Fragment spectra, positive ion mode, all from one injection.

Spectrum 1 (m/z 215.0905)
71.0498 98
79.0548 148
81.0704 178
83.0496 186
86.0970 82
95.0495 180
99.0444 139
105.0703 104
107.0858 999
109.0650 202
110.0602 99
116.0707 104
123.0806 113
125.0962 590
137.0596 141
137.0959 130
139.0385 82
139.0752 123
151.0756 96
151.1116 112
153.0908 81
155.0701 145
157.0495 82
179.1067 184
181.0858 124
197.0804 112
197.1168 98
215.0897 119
Tentative composition C10H15O5+. This spectrum alone may not be enough to confirm it. (p = 0.58). Retention time: 0.6 min.
Peaks:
71.0498: C4H7O+
79.0548: C6H7+
81.0704: C6H9+
83.0496: C5H7O+
95.0495: C6H7O+
99.0444: C5H7O2+
105.0703: C8H9+
107.0858: C8H11+
109.0650: C7H9O+
123.0806: C8H11O+ loss of C2H4O4
125.0962: C8H13O+ loss of C2H2O4
137.0596: C8H9O2+ loss of C2H6O3
137.0959: C9H13O+ loss of CH2O4
139.0385: C7H7O3+ loss of C3H8O2
139.0752: C8H11O2+ loss of C2H4O3
151.0756: C9H11O2+ loss of CH2O2 + H2O
153.0908: C9H13O2+ loss of CH2O3
155.0701: C8H11O3+ loss of C2H4O2
157.0495: C7H9O4+ loss of C3H6O
197.0804: C10H13O4+ loss of H2O
215.0897: C10H15O5+ precursor

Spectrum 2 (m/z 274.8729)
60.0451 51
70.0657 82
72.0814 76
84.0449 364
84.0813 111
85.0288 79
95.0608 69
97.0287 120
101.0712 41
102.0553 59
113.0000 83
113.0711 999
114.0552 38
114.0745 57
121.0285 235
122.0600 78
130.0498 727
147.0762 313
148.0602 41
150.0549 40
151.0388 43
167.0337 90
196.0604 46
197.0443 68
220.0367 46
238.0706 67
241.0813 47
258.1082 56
Not annotated. Retention time: 0.2 min.

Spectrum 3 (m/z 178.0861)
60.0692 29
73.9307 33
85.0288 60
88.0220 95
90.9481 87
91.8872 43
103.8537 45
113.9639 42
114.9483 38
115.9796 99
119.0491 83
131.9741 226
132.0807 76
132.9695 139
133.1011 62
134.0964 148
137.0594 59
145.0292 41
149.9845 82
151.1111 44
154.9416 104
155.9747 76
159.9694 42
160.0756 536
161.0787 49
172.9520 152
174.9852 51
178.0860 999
Tentative composition C10H12NO2+. Retention time: 1.9 min.

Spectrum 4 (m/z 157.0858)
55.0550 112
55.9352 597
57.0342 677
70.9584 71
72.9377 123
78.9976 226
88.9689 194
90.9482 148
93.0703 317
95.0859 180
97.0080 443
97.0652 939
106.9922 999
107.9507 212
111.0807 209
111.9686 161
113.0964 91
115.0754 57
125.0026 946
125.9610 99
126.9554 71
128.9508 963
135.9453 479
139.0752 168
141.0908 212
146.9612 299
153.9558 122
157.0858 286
C8H13O3+; most likely C8H12O3 as [M+H]+. No structure assigned. Much of the strong signal is not assigned to this ion. Retention time: 1.2 min.

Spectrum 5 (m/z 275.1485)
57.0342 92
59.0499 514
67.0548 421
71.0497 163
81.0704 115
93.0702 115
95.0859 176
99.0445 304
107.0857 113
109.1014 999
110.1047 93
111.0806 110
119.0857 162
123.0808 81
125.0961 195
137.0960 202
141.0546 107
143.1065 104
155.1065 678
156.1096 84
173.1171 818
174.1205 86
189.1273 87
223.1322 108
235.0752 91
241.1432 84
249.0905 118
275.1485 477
Tentative composition C13H23O6+. (p = 0.78). Retention time: 2.7 min.
Peaks:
57.0342: C3H5O+
59.0499: C3H7O+
67.0548: C5H7+
71.0497: C4H7O+
81.0704: C6H9+
93.0702: C7H9+
95.0859: C7H11+
99.0445: C5H7O2+
107.0857: C8H11+
109.1014: C8H13+
111.0806: C7H11O+
119.0857: C9H11+
123.0808: C8H11O+
125.0961: C8H13O+
137.0960: C9H13O+
141.0546: C7H9O3+
143.1065: C8H15O2+
155.1065: C9H15O2+
173.1171: C9H17O3+
275.1485: C13H23O6+ precursor

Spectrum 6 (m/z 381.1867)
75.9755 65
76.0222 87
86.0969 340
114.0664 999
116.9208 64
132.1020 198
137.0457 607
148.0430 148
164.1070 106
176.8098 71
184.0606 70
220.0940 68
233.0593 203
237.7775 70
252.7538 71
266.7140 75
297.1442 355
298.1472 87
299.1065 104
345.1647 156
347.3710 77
Fragments with one fitting formula: 164.1070 C10H14NO+, 137.0457 C5H5N4O+, 132.1020 C6H14NO2+, 114.0664 C4H8N3O+, 86.0969 C5H12N+. Retention time: 0.4 min.

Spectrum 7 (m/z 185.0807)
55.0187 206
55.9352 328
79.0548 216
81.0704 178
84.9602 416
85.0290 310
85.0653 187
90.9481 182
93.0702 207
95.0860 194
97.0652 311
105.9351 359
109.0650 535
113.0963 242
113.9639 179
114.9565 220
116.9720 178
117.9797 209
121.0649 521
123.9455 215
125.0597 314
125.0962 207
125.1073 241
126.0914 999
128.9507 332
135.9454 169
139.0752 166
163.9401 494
The ion is C9H13O4+. Much of the strong signal is not assigned to this ion. Retention time: 0.8 min.

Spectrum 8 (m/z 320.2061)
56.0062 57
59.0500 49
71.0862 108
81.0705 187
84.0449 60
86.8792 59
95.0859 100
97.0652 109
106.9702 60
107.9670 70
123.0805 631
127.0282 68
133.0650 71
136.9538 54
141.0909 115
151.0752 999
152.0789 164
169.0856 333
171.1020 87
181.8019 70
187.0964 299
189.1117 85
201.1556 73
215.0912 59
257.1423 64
Fragments with one fitting formula: 171.1020 C9H15O3+, 141.0909 C8H13O2+, 123.0805 C8H11O+, 97.0652 C6H9O+, 95.0859 C7H11+, 84.0449 C4H6NO+, 81.0705 C6H9+. Retention time: 4.1 min.

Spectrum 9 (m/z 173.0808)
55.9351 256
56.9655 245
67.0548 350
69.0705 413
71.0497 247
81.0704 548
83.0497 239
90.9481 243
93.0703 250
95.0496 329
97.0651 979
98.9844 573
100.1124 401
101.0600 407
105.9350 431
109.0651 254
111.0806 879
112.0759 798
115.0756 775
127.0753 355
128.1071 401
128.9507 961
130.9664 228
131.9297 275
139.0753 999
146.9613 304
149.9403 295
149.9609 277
C8H13O4+; most likely C8H12O4 as [M+H]+. No structure assigned. Retention time: 0.5 min.

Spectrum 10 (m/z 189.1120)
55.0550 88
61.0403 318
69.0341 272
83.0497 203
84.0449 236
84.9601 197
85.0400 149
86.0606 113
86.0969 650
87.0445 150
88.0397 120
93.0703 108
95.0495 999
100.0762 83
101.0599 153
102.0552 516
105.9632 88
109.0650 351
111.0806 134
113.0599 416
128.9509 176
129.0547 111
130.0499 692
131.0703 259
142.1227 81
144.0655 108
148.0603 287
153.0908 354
Losses from the precursor: 2 H2O to 153.0908. Fragments with one fitting formula: 144.0655 C6H10NO3+, 131.0703 C6H11O3+, 130.0499 C5H8NO3+, 129.0547 C6H9O3+, 113.0599 C6H9O2+, 111.0806 C7H11O+, 101.0599 C5H9O2+, 87.0445 C4H7O2+, 86.0969 C5H12N+, 83.0497 C5H7O+. Retention time: 0.4 min.

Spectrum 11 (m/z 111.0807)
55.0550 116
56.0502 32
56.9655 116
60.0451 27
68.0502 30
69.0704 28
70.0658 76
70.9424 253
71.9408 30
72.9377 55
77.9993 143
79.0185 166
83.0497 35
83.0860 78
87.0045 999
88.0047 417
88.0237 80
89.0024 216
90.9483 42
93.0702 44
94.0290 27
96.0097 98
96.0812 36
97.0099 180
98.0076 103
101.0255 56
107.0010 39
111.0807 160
Tentative composition C7H11O+. Another ion of the same compound would help confirm this. Much of the strong signal is not assigned to this ion. Retention time: 2.1 min.

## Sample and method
Organism or sample type: Homo sapiens
Acquired on: Q Exactive
Study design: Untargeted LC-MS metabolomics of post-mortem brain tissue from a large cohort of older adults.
Material: brain tissue
Dataset: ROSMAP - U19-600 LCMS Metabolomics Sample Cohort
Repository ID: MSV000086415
